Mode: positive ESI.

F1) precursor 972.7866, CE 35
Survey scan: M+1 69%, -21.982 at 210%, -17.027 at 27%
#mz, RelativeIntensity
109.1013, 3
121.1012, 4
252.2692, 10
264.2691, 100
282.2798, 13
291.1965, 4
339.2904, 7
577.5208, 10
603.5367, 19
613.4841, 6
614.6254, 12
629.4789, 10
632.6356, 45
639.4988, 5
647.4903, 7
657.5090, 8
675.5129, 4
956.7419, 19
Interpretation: Ion formula probably C57H107NNaO9+. This ion alone may not settle the call. Estimated probability 0.82. Retention time: 9.5 min.
Assigned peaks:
  657.5090 = C39H70NaO6+
  647.4903 = C39H67O7+
  639.4988 = C39H68NaO5+
  632.6356 = C42H82NO2+
  614.6254 = C42H80NO+
  603.5367 = C39H71O4+
  577.5208 = C37H69O4+
  339.2904 = C21H39O3+
  282.2798 = C18H36NO+
  264.2691 = C18H34N+
  252.2692 = C17H34N+

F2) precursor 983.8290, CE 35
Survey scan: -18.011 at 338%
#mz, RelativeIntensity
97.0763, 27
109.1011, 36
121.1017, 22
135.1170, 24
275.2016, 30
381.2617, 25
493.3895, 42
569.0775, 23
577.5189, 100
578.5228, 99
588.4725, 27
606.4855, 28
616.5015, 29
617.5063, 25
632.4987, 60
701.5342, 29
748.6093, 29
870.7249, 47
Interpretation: Fragments with one fitting formula: 135.1170 C10H15+, 121.1017 C9H13+, 109.1011 C8H13+, 97.0763 C5H9N2+. No confident formula. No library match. Retention time: 9.5 min.

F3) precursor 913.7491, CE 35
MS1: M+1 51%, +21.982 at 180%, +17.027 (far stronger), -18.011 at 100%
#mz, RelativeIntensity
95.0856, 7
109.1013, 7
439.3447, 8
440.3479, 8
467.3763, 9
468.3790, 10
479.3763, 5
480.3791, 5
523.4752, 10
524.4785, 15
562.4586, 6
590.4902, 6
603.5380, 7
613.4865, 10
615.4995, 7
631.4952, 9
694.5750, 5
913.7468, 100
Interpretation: Fragments with one fitting formula: 109.1013 C8H13+, 95.0856 C7H11+. No confident formula. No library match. Retention time: 9.5 min.

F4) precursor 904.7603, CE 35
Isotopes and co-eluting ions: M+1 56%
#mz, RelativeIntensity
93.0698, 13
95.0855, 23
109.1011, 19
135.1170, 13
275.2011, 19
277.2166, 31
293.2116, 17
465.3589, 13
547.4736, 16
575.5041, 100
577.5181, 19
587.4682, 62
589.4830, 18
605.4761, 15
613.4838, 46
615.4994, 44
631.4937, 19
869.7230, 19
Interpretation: Ion formula probably C55H102NO8+. Retention time: 9.6 min.
Assigned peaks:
  869.7230 = C55H97O7+ (H2O + NH3 lost)
  631.4937 = C39H67O6+
  615.4994 = C39H67O5+
  605.4761 = C37H65O6+
  589.4830 = C37H65O5+
  587.4682 = C37H63O5+
  577.5181 = C37H69O4+
  575.5041 = C37H67O4+
  547.4736 = C35H63O4+
  465.3589 = C28H49O5+
  293.2116 = C18H29O3+
  277.2166 = C18H29O2+
  275.2011 = C18H27O2+
  135.1170 = C10H15+
  109.1011 = C8H13+
  95.0855 = C7H11+
  93.0698 = C7H9+

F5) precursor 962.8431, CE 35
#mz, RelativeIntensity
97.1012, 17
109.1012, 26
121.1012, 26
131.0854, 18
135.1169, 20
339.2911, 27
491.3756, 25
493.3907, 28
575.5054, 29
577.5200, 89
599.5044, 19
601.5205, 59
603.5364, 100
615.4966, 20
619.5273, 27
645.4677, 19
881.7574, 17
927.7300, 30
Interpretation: Fragments with one fitting formula: 135.1169 C10H15+, 131.0854 C10H11+, 121.1012 C9H13+, 109.1012 C8H13+, 97.1012 C7H13+. No confident formula. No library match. The spectrum may be mixed. Retention time: 9.6 min.

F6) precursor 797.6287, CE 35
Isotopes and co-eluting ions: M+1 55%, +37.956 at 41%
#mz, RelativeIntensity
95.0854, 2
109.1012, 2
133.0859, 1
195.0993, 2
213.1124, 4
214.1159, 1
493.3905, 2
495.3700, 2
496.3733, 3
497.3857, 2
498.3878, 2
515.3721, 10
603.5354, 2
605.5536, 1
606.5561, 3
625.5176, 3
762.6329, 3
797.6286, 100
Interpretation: Ion formula probably C48H86NaO7+. Retention time: 9.6 min.
Assigned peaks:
  797.6286 = precursor
  497.3857 = C29H53O6+
  495.3700 = C29H51O6+
  493.3905 = C30H53O5+
  213.1124 = C11H17O4+
  195.0993 = C9H16NaO3+
  109.1012 = C8H13+
  95.0854 = C7H11+

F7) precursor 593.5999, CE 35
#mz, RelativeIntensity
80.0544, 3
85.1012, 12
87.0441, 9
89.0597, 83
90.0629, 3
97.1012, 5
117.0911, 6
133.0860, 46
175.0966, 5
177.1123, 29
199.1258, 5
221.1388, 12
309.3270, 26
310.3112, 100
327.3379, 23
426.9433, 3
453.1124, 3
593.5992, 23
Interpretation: Tentatively CCCCCCCCCCCCCCCCCC(=O)NCCNC(=O)CCCCCCCCCCCCCCCCC or a related isomer (C38H76N2O2, [M+H]+). Likely class: Fatty Acyls. Estimated probability 0.64. The spectrum may be mixed. Retention time: 9.6 min.
Chance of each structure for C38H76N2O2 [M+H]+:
  0.64 CCCCCCCCCCCCCCCCCC(=O)NCCNC(=O)CCCCCCCCCCCCCCCCC
  0.36 none of these
Assigned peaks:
  593.5992 = precursor
  327.3379 = C20H43N2O+
  310.3112 = C20H40NO+
  309.3270 = C20H41N2+
  117.0911 = C6H13O2+
  97.1012 = C7H13+
  87.0441 = C4H7O2+
  85.1012 = C6H13+

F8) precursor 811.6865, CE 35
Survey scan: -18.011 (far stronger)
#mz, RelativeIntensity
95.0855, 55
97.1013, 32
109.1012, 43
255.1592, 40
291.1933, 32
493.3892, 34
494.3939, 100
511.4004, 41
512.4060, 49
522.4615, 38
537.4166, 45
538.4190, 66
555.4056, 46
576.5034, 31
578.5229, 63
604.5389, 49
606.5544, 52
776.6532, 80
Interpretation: Ion formula probably C48H92NO8+. The selected precursor is its M+1 isotope peak. Retention time: 9.6 min.

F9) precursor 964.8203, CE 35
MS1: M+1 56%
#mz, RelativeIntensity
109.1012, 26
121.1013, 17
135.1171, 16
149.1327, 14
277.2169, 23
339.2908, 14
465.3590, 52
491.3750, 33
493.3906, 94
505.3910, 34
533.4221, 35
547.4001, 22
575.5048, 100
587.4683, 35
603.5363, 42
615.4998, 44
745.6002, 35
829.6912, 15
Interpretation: Fragments with one fitting formula: 149.1327 C11H17+, 135.1171 C10H15+, 121.1013 C9H13+, 109.1012 C8H13+. No confident formula. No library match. Retention time: 9.6 min.

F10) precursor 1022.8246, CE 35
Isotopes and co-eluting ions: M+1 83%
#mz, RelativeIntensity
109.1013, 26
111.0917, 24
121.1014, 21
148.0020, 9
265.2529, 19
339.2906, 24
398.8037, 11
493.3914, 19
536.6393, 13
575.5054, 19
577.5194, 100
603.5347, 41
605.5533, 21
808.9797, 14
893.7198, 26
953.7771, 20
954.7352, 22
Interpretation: Ion formula probably C67H108NO6+. A better scan would help confirm this. Estimated probability 0.70. Retention time: 9.6 min.
Assigned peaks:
  893.7198 = C64H93O2+ (C3H15NO4 lost)
  603.5347 = C39H71O4+
  577.5194 = C37H69O4+
  575.5054 = C37H67O4+
  493.3914 = C33H51NO2+•
  339.2906 = C21H39O3+
  265.2529 = C18H33O+
  121.1014 = C9H13+
  109.1013 = C8H13+

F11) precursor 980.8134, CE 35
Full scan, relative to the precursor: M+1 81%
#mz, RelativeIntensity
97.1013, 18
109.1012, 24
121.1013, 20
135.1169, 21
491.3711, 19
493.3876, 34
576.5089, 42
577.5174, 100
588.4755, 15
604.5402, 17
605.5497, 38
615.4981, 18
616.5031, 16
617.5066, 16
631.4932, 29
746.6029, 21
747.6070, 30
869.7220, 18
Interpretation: Fragments with one fitting formula: 135.1169 C10H15+, 121.1013 C9H13+, 109.1012 C8H13+, 97.1013 C7H13+. No confident formula. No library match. Retention time: 9.6 min.

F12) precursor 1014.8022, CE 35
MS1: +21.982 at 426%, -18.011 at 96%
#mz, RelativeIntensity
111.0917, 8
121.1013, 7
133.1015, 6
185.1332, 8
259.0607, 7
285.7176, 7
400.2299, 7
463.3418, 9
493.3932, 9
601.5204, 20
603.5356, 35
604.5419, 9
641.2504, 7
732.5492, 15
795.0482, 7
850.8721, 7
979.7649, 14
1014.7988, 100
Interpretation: Neutral losses: H2O + NH3 to 979.7649. Fragments with one fitting formula: 121.1013 C9H13+, 111.0917 C6H11N2+. No confident formula. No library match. Retention time: 9.6 min.

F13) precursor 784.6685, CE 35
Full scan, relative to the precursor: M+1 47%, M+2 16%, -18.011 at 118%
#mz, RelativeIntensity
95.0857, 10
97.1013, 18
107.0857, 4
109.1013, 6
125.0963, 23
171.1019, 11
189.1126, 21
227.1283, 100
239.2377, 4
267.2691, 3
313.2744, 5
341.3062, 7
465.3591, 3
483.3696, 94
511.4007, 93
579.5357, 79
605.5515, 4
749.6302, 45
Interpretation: Ion formula probably C46H90NO8+. Retention time: 9.6 min.
Assigned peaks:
  749.6302 = C46H85O7+ (H2O + NH3 lost)
  605.5515 = C39H73O4+ (C7H17NO4 lost)
  579.5357 = C37H71O4+
  511.4007 = C30H55O6+
  483.3696 = C28H51O6+
  341.3062 = C21H41O3+
  313.2744 = C19H37O3+
  239.2377 = C16H31O+
  227.1283 = C12H19O4+
  189.1126 = C9H17O4+
  171.1019 = C9H15O3+
  125.0963 = C8H13O+
  109.1013 = C8H13+
  97.1013 = C7H13+
  95.0857 = C7H11+

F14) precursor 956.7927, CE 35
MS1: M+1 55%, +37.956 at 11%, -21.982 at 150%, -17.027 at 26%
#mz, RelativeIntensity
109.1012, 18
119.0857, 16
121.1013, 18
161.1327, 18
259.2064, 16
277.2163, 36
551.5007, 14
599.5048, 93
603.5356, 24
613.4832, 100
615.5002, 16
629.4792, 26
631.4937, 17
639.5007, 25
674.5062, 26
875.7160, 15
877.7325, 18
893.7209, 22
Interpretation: Ion formula probably C59H106NO8+. Retention time: 9.6 min.
Assigned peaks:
  893.7209 = C57H97O7+ (C2H9NO lost)
  877.7325 = C57H97O6+ (C2H9NO2 lost)
  875.7160 = C57H95O6+ (C2H11NO2 lost)
  639.5007 = C41H67O5+
  631.4937 = C39H67O6+
  629.4792 = C39H65O6+
  615.5002 = C39H67O5+
  613.4832 = C39H65O5+
  603.5356 = C39H71O4+
  599.5048 = C39H67O4+
  277.2163 = C18H29O2+
  259.2064 = C18H27O+
  161.1327 = C12H17+
  121.1013 = C9H13+
  119.0857 = C9H11+
  109.1012 = C8H13+

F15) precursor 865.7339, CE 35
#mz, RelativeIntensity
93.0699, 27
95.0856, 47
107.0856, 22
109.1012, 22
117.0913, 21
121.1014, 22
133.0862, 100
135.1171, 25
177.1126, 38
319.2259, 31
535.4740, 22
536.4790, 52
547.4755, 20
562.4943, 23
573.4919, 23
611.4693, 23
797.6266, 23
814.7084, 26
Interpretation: Ion formula C56H97O6+; adduct and structure open. A better scan would help confirm this. Estimated probability 0.92. The spectrum may be mixed. Retention time: 9.6 min.
Assigned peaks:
  814.7084 = C52H94O6+•
  611.4693 = C39H63O5+
  562.4943 = C36H66O4+•
  535.4740 = C34H63O4+
  319.2259 = C20H31O3+
  135.1171 = C10H15+
  121.1014 = C9H13+
  117.0913 = C6H13O2+
  109.1012 = C8H13+
  107.0856 = C8H11+
  95.0856 = C7H11+
  93.0699 = C7H9+

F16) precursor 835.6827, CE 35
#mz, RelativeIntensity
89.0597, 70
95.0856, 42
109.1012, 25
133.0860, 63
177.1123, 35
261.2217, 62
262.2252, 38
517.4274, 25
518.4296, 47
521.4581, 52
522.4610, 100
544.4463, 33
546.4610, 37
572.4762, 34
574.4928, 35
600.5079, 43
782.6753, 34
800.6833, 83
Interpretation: Fragments with one fitting formula: 109.1012 C8H13+, 95.0856 C7H11+, 89.0597 C4H9O2+. Commonly read as 89.0597 (polyethylene glycol unit), though other structures fit. No confident formula. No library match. Retention time: 9.6 min.

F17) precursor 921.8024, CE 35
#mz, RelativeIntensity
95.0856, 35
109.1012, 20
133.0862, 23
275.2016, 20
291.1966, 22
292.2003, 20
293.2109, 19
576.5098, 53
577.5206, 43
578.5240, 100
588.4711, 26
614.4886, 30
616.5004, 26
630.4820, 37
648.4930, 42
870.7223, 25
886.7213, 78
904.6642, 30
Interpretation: Fragments with one fitting formula: 109.1012 C8H13+, 95.0856 C7H11+. No confident formula. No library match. The spectrum may be mixed. Retention time: 9.7 min.

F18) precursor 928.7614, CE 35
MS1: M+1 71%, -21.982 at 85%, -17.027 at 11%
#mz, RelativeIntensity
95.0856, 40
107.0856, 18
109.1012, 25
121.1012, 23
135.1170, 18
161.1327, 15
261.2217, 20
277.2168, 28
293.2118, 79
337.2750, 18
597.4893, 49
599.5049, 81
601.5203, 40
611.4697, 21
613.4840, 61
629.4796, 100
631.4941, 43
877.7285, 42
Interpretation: Ion C57H102NO8+, likely [M+NH4]+ of C57H98O8; structure open. Likely class: Glycerolipids. Estimated probability 0.87. Retention time: 9.7 min.
Assigned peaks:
  631.4941 = C39H67O6+
  629.4796 = C39H65O6+
  613.4840 = C39H65O5+
  611.4697 = C39H63O5+
  601.5203 = C39H69O4+
  599.5049 = C39H67O4+
  597.4893 = C39H65O4+
  337.2750 = C21H37O3+
  293.2118 = C18H29O3+
  277.2168 = C18H29O2+
  261.2217 = C18H29O+
  161.1327 = C12H17+
  135.1170 = C10H15+
  121.1012 = C9H13+
  109.1012 = C8H13+
  107.0856 = C8H11+
  95.0856 = C7H11+

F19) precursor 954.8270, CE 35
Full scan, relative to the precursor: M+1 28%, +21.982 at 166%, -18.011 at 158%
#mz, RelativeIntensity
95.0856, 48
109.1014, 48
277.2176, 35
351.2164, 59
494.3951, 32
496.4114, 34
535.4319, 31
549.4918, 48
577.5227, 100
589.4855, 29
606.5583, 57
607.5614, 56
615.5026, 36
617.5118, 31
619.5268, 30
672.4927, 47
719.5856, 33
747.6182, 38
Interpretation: Fragments with one fitting formula: 109.1014 C8H13+, 95.0856 C7H11+. No confident formula. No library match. Retention time: 9.7 min.

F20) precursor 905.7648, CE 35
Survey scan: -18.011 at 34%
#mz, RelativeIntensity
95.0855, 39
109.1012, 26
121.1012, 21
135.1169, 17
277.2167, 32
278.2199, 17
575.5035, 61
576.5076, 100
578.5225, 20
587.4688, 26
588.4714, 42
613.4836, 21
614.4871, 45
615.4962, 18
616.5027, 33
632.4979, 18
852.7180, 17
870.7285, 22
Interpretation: Ion formula probably C55H102NO8+. The selected precursor is its M+1 isotope peak. Retention time: 9.7 min.

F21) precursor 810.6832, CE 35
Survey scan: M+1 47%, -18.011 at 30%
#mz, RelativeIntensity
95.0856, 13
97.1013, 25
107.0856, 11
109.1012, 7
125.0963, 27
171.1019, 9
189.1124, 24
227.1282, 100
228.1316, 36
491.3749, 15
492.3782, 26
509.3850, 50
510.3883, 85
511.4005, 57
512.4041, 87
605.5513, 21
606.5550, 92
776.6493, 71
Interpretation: Ion C48H92NO8+, likely [M+NH4]+ of C48H88O8; structure open. Retention time: 9.7 min.

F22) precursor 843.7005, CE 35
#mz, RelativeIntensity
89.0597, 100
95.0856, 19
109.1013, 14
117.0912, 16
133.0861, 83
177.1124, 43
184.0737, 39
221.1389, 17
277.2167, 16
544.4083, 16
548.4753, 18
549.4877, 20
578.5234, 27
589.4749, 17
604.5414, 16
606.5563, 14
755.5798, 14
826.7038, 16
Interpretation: Fragments with one fitting formula: 117.0912 C6H13O2+, 109.1013 C8H13+, 95.0856 C7H11+, 89.0597 C4H9O2+. Commonly read as 89.0597 (polyethylene glycol unit), though other structures fit. No confident formula. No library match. Retention time: 9.7 min.

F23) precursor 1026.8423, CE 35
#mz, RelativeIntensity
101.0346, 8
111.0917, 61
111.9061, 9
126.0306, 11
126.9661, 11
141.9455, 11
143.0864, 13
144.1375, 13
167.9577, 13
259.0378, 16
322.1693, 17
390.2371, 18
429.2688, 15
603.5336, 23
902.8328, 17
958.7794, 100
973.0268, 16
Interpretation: Ion formula probably C67H110NO6+. The selected precursor is its M+2 isotope peak. Retention time: 9.7 min.

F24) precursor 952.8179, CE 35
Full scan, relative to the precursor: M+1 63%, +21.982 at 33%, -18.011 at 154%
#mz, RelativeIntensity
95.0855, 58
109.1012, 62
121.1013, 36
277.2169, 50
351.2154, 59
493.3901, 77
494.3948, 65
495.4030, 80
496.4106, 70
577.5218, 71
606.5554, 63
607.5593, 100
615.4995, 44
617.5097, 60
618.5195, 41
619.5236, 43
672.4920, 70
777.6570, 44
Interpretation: Fragments with one fitting formula: 121.1013 C9H13+, 109.1012 C8H13+, 95.0855 C7H11+. No confident formula. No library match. Retention time: 9.7 min.

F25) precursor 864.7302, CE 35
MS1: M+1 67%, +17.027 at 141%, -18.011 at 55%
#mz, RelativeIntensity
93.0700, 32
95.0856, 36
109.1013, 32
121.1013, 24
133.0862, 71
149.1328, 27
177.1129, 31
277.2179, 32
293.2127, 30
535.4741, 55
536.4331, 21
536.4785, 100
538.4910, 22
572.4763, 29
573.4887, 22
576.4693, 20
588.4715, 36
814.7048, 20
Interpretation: Fragments with one fitting formula: 149.1328 C11H17+, 121.1013 C9H13+, 109.1013 C8H13+, 95.0856 C7H11+, 93.0700 C7H9+. No confident formula. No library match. Retention time: 9.7 min.

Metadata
Source: Homo sapiens
Acquired on: Obitrap ID-X Tribrid
Method: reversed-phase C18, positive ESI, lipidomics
Clinical group: deceased body donor
Material: tibial bone
Time: 2-10 days (fresh, pre-placement)
Decomposition stage: Fresh
Dataset: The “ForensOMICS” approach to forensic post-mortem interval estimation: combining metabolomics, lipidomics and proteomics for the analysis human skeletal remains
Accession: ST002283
